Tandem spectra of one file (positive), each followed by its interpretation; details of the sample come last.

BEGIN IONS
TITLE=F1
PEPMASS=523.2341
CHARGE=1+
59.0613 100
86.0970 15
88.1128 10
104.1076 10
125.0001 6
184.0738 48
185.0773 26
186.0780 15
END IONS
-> Fragments with one fitting formula: 104.1076 C5H14NO+, 88.1128 C5H14N+, 86.0970 C5H12N+, 59.0613 C2H7N2+. Retention 180 s.

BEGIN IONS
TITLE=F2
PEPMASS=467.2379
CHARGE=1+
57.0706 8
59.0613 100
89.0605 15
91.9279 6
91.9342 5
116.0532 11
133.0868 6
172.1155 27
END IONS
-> Fragments with one fitting formula: 89.0605 C4H9O2+, 59.0613 C2H7N2+, 57.0706 C4H9+. Retention 346 s.

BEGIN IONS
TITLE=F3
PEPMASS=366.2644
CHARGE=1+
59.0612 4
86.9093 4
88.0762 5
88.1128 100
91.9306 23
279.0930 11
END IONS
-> Fragments with one fitting formula: 88.1128 C5H14N+, 88.0762 C4H10NO+. Tentative formulas, best first: C21H36NO4+ 0.32. Retention 362 s.

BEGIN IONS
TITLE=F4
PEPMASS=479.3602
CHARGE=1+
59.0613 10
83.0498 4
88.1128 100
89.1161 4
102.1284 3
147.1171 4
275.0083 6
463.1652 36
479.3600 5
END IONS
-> Fragments with one fitting formula: 88.1128 C5H14N+, 59.0613 C2H7N2+. Retention 144 s.

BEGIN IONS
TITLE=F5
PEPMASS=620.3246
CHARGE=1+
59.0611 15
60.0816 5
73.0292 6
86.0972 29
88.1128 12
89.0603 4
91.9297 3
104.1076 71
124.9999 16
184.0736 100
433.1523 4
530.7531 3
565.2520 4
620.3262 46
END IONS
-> Fragments with one fitting formula: 104.1076 C5H14NO+, 88.1128 C5H14N+, 86.0972 C5H12N+, 73.0292 C3H5O2+, 59.0611 C2H7N2+. Often a marker: 104.1076 (choline); isomers are possible. Retention 276 s.

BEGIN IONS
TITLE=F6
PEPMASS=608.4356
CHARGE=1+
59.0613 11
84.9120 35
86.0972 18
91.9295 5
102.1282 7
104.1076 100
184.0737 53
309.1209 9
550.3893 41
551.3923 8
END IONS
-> Fragments with one fitting formula: 104.1076 C5H14NO+, 102.1282 C6H16N+, 86.0972 C5H12N+, 59.0613 C2H7N2+. Often a marker: 104.1076 (choline); isomers are possible. Retention 303 s.

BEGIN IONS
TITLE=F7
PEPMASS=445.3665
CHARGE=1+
59.0613 22
69.0708 23 C5H9+
81.0705 6 C6H9+
83.0863 14 C6H11+
95.0859 8 C7H11+
97.1019 10 C7H13+
149.0963 8 C10H13O+
165.0913 100 C10H13O2+
177.0908 9 C11H13O2+
191.1066 8 C12H15O2+
203.1067 6 C13H15O2+
205.1226 15 C13H17O2+
427.3582 38 C29H47O2+ loss of H2O
428.3624 9
END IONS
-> Ion C29H49O3+, likely [M+H]+ of C29H48O3; structure open. Retention 280 s.
Structure candidates for C29H48O3 [M+H]+, most likely first: Cc1c(C)c2c(c(C)c1O)CC(=O)C(C)(CCCC(C)CCCC(C)CCCC(C)C)O2, p=9%; Cc1c(C)c2c(c(C)c1O)CCC(C)(CCCC(C)CCCC(C)CCCC1(C)CO1)O2 (in silico), p=7%; Cc1c(C)c2c(c(C)c1O)CCC(C)(CCCC(C)CCCC(C)CCC1OC1(C)C)O2 (in silico), p=3%; not listed, p=81%

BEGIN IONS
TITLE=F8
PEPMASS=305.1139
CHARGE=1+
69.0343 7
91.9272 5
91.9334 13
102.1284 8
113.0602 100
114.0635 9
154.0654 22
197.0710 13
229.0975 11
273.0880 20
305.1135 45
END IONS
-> Neutral losses: CH4O to 273.0880. Fragments with one fitting formula: 102.1284 C6H16N+, 69.0343 C4H5O+. Tentative formulas, best first: C15H17N2O5+ 0.47. Retention 361 s.

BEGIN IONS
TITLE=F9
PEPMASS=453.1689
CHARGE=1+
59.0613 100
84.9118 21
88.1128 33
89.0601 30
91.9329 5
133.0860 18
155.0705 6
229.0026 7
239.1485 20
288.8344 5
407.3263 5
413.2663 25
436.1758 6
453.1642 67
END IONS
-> Fragments with one fitting formula: 89.0601 C4H9O2+, 88.1128 C5H14N+, 59.0613 C2H7N2+. Often a marker: 89.0601 (polyethylene glycol unit); isomers are possible. Retention 147 s.

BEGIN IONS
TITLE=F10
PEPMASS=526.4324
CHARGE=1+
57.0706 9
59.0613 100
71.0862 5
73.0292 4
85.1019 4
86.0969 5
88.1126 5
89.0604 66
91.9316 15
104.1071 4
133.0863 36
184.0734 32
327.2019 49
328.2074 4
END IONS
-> Fragments with one fitting formula: 89.0604 C4H9O2+, 88.1126 C5H14N+, 86.0969 C5H12N+, 59.0613 C2H7N2+, 57.0706 C4H9+. Often a marker: 89.0604 (polyethylene glycol unit); isomers are possible. Retention 274 s.

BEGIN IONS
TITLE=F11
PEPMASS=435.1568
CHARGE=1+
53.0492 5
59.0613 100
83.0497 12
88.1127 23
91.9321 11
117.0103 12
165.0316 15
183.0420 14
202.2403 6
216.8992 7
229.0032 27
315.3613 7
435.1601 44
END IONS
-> Best ion formula, uncertain: C24H28KO5+. This ion alone may not settle the call. Retention 169 s.

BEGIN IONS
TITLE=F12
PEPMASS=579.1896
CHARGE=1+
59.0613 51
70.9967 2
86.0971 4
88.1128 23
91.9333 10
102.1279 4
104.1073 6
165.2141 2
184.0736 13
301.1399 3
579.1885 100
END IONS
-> Fragments with one fitting formula: 104.1073 C5H14NO+, 102.1279 C6H16N+, 88.1128 C5H14N+, 86.0971 C5H12N+, 59.0613 C2H7N2+. Retention 152 s.

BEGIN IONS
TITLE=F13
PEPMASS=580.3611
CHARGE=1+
60.0817 3
84.9120 9
86.0972 17 C5H12N+
89.0603 9 C4H9O2+
104.1076 28 C5H14NO+
125.0001 7 C2H6O4P+
133.0863 3
184.0737 100
198.9683 4
281.1672 6
522.3565 24 C26H53NO7P+ loss of C2H2O2
563.3370 6 C28H52O9P+ loss of NH3
END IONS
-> Ion C28H55NO9P+, likely [M+H]+ of C28H54NO9P; structure open. Retention 225 s.

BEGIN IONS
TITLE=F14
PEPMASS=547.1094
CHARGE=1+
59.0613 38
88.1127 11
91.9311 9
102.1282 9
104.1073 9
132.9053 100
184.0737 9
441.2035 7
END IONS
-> Fragments with one fitting formula: 104.1073 C5H14NO+, 102.1282 C6H16N+, 88.1127 C5H14N+, 59.0613 C2H7N2+. Retention 141 s.

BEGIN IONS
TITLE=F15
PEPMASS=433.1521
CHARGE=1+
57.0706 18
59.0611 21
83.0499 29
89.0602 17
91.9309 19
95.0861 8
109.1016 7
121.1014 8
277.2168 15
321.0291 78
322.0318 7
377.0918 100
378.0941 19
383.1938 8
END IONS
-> Neutral losses: C4H8 to 377.0918. Fragments with one fitting formula: 121.1014 C9H13+, 109.1016 C8H13+, 95.0861 C7H11+, 89.0602 C4H9O2+, 83.0499 C5H7O+, 59.0611 C2H7N2+, 57.0706 C4H9+. Often a marker: 89.0602 (polyethylene glycol unit); isomers are possible. Retention 252 s.

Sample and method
Source: Homo sapiens
Instrument: Q-Exactive
Preparation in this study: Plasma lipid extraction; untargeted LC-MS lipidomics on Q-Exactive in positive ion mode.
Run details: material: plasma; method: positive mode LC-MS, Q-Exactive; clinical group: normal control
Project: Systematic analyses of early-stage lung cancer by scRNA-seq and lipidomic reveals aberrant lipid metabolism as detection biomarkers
